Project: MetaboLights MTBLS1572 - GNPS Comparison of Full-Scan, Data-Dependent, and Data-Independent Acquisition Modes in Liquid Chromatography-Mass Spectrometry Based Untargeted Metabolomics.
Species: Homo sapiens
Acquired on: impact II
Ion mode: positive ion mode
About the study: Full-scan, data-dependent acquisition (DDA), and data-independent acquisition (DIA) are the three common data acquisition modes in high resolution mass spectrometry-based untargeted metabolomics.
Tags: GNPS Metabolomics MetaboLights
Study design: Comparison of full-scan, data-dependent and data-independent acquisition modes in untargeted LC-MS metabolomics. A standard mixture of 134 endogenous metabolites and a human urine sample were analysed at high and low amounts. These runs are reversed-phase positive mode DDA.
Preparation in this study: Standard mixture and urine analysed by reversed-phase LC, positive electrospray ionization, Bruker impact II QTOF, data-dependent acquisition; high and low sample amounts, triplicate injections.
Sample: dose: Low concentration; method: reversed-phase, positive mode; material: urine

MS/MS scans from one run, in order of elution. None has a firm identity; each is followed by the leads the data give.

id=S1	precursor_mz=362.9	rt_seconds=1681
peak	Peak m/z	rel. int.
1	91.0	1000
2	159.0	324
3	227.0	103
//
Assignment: Reads as salt cluster ion (C2H9O10SNa6+).

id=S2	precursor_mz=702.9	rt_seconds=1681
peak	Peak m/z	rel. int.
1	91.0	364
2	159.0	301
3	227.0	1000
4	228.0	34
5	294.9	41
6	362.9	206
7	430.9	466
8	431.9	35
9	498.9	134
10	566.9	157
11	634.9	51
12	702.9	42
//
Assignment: Reads as salt cluster ion (C10H10O20Na11+).

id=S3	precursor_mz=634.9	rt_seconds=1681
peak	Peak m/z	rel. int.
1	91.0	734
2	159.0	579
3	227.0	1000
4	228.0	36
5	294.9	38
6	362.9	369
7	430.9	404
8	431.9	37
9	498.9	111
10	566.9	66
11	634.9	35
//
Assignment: Likely inorganic or metal-containing ion.

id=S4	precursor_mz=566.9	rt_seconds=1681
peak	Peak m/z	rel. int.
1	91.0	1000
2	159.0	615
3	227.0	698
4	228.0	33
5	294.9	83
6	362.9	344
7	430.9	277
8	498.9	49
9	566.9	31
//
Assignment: Likely inorganic or metal-containing ion.

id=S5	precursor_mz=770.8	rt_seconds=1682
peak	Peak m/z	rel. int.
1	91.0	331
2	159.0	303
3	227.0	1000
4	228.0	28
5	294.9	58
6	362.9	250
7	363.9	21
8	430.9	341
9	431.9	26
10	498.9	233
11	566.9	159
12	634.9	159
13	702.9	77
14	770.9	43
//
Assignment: Reads as salt cluster ion (C8H15O23P2Na10+). A better scan would help confirm this.

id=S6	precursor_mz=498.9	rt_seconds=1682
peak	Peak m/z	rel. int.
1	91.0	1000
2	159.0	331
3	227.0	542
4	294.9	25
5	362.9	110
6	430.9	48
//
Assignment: Reads as salt cluster ion (C7H3O10F6Na6+).

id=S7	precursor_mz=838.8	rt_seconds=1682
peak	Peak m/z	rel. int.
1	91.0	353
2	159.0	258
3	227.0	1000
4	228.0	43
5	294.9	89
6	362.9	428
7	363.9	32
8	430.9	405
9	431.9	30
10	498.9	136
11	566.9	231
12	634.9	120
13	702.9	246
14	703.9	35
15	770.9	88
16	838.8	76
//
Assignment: Reads as salt cluster ion (C12H8O20F6Na11+).

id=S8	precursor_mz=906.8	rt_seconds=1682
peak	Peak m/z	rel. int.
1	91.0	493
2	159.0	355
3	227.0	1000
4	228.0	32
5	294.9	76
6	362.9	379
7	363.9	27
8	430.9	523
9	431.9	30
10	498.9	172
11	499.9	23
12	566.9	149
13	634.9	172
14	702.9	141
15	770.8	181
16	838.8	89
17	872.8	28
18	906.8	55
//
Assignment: Reads as salt cluster ion (C13H13O26Na14+).

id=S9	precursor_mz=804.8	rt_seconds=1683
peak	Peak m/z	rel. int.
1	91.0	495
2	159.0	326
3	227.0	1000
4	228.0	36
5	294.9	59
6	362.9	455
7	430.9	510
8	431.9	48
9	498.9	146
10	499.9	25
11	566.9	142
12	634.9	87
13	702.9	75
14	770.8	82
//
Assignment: Reads as salt cluster ion (C11H9O19F6Na9K+). A better scan would help confirm this.

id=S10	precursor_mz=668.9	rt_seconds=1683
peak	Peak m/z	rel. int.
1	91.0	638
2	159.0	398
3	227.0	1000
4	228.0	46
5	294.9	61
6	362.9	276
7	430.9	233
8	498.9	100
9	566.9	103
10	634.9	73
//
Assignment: Likely inorganic or metal-containing ion.
